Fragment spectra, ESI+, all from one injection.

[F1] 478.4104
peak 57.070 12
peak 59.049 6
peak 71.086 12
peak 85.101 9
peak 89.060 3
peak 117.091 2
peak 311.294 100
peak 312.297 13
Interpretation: The ion is C26H56NO6+. Much of the strong signal is not assigned to this ion. Observed at 544 s.

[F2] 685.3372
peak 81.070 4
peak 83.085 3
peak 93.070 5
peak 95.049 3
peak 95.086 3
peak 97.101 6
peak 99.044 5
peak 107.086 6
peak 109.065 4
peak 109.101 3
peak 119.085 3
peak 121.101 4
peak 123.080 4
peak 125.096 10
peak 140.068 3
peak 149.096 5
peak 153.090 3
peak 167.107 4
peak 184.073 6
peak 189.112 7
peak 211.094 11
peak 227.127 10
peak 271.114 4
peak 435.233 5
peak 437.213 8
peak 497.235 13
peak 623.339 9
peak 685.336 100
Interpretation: Fragments with one fitting formula: 167.107 C10H15O2+, 149.096 C10H13O+, 125.096 C8H13O+, 123.080 C8H11O+, 121.101 C9H13+, 119.085 C9H11+, 109.101 C8H13+, 109.065 C7H9O+, 107.086 C8H11+, 99.044 C5H7O2+, 97.101 C7H13+, 95.086 C7H11+, 95.049 C6H7O+, 93.070 C7H9+, 83.085 C6H11+, 81.070 C6H9+. Observed at 321 s.

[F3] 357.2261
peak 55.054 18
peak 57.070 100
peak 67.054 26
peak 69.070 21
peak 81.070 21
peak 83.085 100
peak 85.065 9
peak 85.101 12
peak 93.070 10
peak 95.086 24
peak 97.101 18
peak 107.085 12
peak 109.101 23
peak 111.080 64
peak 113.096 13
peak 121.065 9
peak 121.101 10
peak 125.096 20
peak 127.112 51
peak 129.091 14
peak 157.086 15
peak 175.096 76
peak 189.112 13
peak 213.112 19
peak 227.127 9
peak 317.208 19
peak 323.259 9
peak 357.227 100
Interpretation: Best ion formula, uncertain: C19H33O6+. Confidence 0.69. Observed at 406 s.
Annotated peaks: 55.054: C4H7+; 57.070: C4H9+; 67.054: C5H7+; 69.070: C5H9+; 81.070: C6H9+; 83.085: C6H11+; 85.065: C5H9O+; 85.101: C6H13+; 93.070: C7H9+; 95.086: C7H11+; 97.101: C7H13+; 107.085: C8H11+; 109.101: C8H13+; 111.080: C7H11O+; 113.096: C7H13O+; 121.065: C8H9O+; 121.101: C9H13+; 125.096: C8H13O+; 127.112: C8H15O+; 129.091: C7H13O2+; 157.086: C8H13O3+; 175.096: C8H15O4+; 189.112: C9H17O4+; 213.112: C11H17O4+; 227.127: C12H19O4+; 357.227: C19H33O6+ (precursor)

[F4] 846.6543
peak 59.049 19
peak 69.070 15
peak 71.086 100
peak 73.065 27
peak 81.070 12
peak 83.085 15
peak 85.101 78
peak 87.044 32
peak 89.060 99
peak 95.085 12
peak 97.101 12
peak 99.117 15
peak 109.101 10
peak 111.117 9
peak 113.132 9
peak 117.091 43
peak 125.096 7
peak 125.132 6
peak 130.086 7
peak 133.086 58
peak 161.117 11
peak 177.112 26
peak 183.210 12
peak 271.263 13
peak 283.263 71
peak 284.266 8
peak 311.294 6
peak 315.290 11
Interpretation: Ion C43H92NO14+, likely [M+NH4]+ of C43H88O14; structure open. Confidence 0.79. Observed at 495 s.
Chance of each structure for C43H88O14 [M+NH4]+: 0.14 CCCCCCCCCCCCOCC(C)OCC(C)OCC(C)OCC(C)OCC(C)OCCOCCOCCOCCOCCOCCOCCOCCO (in silico); 0.86 other
Annotated peaks: 59.049: C3H7O+; 69.070: C5H9+; 71.086: C5H11+; 73.065: C4H9O+; 81.070: C6H9+; 83.085: C6H11+; 85.101: C6H13+; 87.044: C4H7O2+; 89.060: C4H9O2+; 95.085: C7H11+; 97.101: C7H13+; 99.117: C7H15+; 109.101: C8H13+; 111.117: C8H15+; 113.132: C8H17+; 117.091: C6H13O2+; 125.096: C8H13O+; 125.132: C9H17+; 133.086: C6H13O3+; 161.117: C8H17O3+; 177.112: C8H17O4+; 183.210: C13H27+; 271.263: C17H35O2+; 283.263: C18H35O2+; 311.294: C20H39O2+; 315.290: C19H39O3+

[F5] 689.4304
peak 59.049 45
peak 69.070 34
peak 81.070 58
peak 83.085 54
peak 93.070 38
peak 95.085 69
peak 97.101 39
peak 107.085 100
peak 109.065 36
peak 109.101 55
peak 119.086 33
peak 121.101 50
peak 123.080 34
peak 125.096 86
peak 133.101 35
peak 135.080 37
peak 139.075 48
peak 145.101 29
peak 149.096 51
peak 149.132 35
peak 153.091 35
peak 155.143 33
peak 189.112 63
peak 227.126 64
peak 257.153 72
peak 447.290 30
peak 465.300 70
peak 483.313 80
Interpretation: Fragments with one fitting formula: 155.143 C10H19O+, 149.132 C11H17+, 149.096 C10H13O+, 145.101 C11H13+, 139.075 C8H11O2+, 135.080 C9H11O+, 133.101 C10H13+, 125.096 C8H13O+, 123.080 C8H11O+, 121.101 C9H13+, 119.086 C9H11+, 109.101 C8H13+, 109.065 C7H9O+, 107.085 C8H11+, 97.101 C7H13+, 95.085 C7H11+, 93.070 C7H9+, 83.085 C6H11+, 81.070 C6H9+, 69.070 C5H9+, 59.049 C3H7O+. Tentative formulas, best first: C45H57N2O4+ (95% of fragment height). Observed at 353 s.

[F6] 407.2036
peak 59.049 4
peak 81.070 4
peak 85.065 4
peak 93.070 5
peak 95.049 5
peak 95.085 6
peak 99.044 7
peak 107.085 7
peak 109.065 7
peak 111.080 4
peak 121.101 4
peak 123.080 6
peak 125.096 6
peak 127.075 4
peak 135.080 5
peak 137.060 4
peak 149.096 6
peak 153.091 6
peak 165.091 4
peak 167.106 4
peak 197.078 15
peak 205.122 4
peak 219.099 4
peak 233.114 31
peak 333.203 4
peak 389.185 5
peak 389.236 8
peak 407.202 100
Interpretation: Ion C20H32NaO7+, likely [M+Na]+ of C20H32O7; structure open. Confidence 0.79. Observed at 289 s.
Chance of each structure for C20H32O7 [M+Na]+: 0.10 CCC1CC(C)C(=O)C=CC=CC(O)C(C)OC(=O)CC(O)C(OC)C1O; 0.08 CCC1C(O)C(C)C(=O)C=CC=CCC(C)OC(=O)CC(O)C(OC)C1O; 0.82 other
Annotated peaks: 59.049: C3H7O+; 81.070: C6H9+; 85.065: C5H9O+; 93.070: C7H9+; 95.049: C6H7O+; 95.085: C7H11+; 99.044: C5H7O2+; 107.085: C8H11+; 109.065: C7H9O+; 111.080: C7H11O+; 121.101: C9H13+; 123.080: C8H11O+; 125.096: C8H13O+; 127.075: C7H11O2+; 135.080: C9H11O+; 137.060: C8H9O2+; 149.096: C10H13O+; 153.091: C9H13O2+; 165.091: C10H13O2+; 167.106: C10H15O2+; 197.078: C8H14NaO4+; 205.122: C13H17O2+; 219.099: C11H16NaO3+; 233.114: C12H18NaO3+; 333.203: C18H30NaO4+ (loss of C2H2O3); 407.202: C20H32NaO7+ (precursor)

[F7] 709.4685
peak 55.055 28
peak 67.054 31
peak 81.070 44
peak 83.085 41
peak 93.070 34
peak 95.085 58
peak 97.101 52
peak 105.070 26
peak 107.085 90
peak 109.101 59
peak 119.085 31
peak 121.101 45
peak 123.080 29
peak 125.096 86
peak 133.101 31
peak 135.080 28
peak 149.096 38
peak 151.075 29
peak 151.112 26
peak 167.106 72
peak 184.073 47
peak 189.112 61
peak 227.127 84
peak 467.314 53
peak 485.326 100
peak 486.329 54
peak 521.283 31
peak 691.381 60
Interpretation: Fragments with one fitting formula: 151.112 C10H15O+, 149.096 C10H13O+, 135.080 C9H11O+, 133.101 C10H13+, 125.096 C8H13O+, 123.080 C8H11O+, 121.101 C9H13+, 119.085 C9H11+, 109.101 C8H13+, 107.085 C8H11+, 105.070 C8H9+, 97.101 C7H13+, 95.085 C7H11+, 93.070 C7H9+, 83.085 C6H11+, 81.070 C6H9+, 67.054 C5H7+, 55.055 C4H7+. Tentative formulas, best first: C43H65O8+ (86% of fragment height). Observed at 390 s.

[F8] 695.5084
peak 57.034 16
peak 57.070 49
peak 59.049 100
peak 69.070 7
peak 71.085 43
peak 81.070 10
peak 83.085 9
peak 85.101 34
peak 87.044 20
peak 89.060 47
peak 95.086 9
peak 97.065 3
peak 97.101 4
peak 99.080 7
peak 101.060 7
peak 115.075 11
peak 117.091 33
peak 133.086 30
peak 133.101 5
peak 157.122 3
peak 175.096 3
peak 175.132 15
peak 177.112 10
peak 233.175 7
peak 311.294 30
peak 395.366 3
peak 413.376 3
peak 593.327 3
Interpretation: Tentative formulas, best first: C40H71O9+ (100% of fragment height). If right, neutral C40H70O9, [M+H]+. Assuming C40H71O9+: assigned ions: 311.294 C20H39O2+, 233.175 C12H25O4+, 175.132 C9H19O3+, 133.101 C10H13+, 117.091 C6H13O2+, 115.075 C6H11O2+, 101.060 C5H9O2+, 99.080 C6H11O+, 95.086 C7H11+, 87.044 C4H7O2+, 85.101 C6H13+, 83.085 C6H11+, 81.070 C6H9+, 71.085 C5H11+, 69.070 C5H9+, 59.049 C3H7O+, 57.070 C4H9+, 57.034 C3H5O+. Observed at 555 s.

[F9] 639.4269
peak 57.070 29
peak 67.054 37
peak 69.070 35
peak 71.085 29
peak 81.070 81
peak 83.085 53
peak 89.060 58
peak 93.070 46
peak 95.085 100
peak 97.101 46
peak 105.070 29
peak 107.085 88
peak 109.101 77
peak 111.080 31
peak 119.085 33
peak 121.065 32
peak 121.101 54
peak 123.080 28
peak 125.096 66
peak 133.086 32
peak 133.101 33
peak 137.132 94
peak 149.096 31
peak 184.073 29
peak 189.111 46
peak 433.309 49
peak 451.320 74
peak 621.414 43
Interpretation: Fragments with one fitting formula: 149.096 C10H13O+, 137.132 C10H17+, 133.101 C10H13+, 133.086 C6H13O3+, 125.096 C8H13O+, 123.080 C8H11O+, 121.101 C9H13+, 121.065 C8H9O+, 119.085 C9H11+, 111.080 C7H11O+, 109.101 C8H13+, 107.085 C8H11+, 105.070 C8H9+, 97.101 C7H13+, 95.085 C7H11+, 93.070 C7H9+, 89.060 C4H9O2+, 83.085 C6H11+, 81.070 C6H9+, 71.085 C5H11+, 69.070 C5H9+, 67.054 C5H7+, 57.070 C4H9+. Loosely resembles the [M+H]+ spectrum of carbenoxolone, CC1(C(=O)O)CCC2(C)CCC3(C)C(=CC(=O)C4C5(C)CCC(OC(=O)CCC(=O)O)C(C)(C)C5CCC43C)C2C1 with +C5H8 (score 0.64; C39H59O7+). Observed at 405 s.

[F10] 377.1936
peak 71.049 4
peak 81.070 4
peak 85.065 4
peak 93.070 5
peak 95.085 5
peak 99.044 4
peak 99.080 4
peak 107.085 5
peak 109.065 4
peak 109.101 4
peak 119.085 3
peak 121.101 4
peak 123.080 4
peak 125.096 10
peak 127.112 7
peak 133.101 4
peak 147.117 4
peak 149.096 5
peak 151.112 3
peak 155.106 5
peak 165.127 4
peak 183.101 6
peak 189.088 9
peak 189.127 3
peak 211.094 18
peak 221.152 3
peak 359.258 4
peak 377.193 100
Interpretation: Best ion formula, uncertain: C19H30NaO6+. Another ion of the same compound would help confirm this. Confidence 0.78. Observed at 310 s.
Annotated peaks: 71.049: C4H7O+; 81.070: C6H9+; 85.065: C5H9O+; 93.070: C7H9+; 95.085: C7H11+; 99.044: C5H7O2+; 99.080: C6H11O+; 107.085: C8H11+; 109.065: C7H9O+; 109.101: C8H13+; 119.085: C9H11+; 121.101: C9H13+; 123.080: C8H11O+; 125.096: C8H13O+; 127.112: C8H15O+; 133.101: C10H13+; 147.117: C11H15+; 149.096: C10H13O+; 151.112: C10H15O+; 155.106: C9H15O2+; 165.127: C11H17O+; 183.101: C10H15O3+; 189.088: C10H14NaO2+; 189.127: C13H17O+; 211.094: C9H16NaO4+; 221.152: C14H21O2+; 377.193: C19H30NaO6+ (precursor)

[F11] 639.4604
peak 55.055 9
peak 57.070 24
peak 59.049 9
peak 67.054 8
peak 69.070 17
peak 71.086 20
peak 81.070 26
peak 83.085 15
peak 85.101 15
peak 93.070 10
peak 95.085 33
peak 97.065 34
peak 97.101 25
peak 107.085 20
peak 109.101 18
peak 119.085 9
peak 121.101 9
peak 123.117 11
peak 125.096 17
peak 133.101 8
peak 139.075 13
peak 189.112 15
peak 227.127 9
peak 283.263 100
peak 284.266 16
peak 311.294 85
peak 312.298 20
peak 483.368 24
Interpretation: Tentative formulas, best first: C40H63O6+ (92% of fragment height). If right, neutral C40H62O6, [M+H]+. Assuming C40H63O6+: peaks explained: 483.368 C28H51O6+, 311.294 C20H39O2+, 283.263 C18H35O2+, 227.127 C12H19O4+, 189.112 C9H17O4+, 139.075 C8H11O2+, 133.101 C10H13+, 125.096 C8H13O+, 123.117 C9H15+, 121.101 C9H13+, 119.085 C9H11+, 109.101 C8H13+, 107.085 C8H11+, 97.101 C7H13+, 97.065 C6H9O+, 95.085 C7H11+, 93.070 C7H9+, 85.101 C6H13+, 83.085 C6H11+, 81.070 C6H9+, 71.086 C5H11+, 69.070 C5H9+, 67.054 C5H7+, 59.049 C3H7O+, 57.070 C4H9+, 55.055 C4H7+. Observed at 518 s.

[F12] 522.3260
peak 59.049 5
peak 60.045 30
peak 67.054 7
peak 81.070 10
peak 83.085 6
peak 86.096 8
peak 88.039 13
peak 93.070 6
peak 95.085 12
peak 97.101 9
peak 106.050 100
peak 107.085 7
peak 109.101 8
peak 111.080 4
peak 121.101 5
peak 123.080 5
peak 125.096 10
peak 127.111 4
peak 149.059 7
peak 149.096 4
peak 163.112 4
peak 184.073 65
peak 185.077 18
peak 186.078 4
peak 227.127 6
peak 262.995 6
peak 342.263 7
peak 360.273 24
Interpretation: Neutral losses: C6H10O5 to 360.273. Fragments with one fitting formula: 125.096 C8H13O+, 109.101 C8H13+, 107.085 C8H11+, 106.050 C3H8NO3+, 97.101 C7H13+, 95.085 C7H11+, 93.070 C7H9+, 88.039 C3H6NO2+, 86.096 C5H12N+, 83.085 C6H11+, 81.070 C6H9+, 67.054 C5H7+, 60.045 C2H6NO+, 59.049 C3H7O+. Observed at 367 s.

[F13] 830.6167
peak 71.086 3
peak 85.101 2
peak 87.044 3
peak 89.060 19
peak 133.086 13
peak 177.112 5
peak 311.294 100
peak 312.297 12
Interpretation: Likely CCCCCCCCCCCCCCCCCC(=O)OCCOCCOCCOCCOCCOCCOCCOCCOCCOCCOCCOCCO or a close isomer (C42H84O14, [M+NH4]+). Likely class: Fatty Acyls. Confidence 0.73. Observed at 532 s.
Chance of each structure for C42H84O14 [M+NH4]+: 0.73 CCCCCCCCCCCCCCCCCC(=O)OCCOCCOCCOCCOCCOCCOCCOCCOCCOCCOCCOCCO; 0.27 other
Annotated peaks: 89.060: C4H9O2+; 133.086: C6H13O3+; 177.112: C8H17O4+; 311.294: C20H39O2+

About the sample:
Source given for the study: built environment
Mass spectrometer: Q Exactive
Material: linoleum surface swab
Setting: office building
Surface location: floor_addIfOfficeOrLab
Extract: 50% ethanol
Method: C18 positive ESI Q Exactive Plus
Title: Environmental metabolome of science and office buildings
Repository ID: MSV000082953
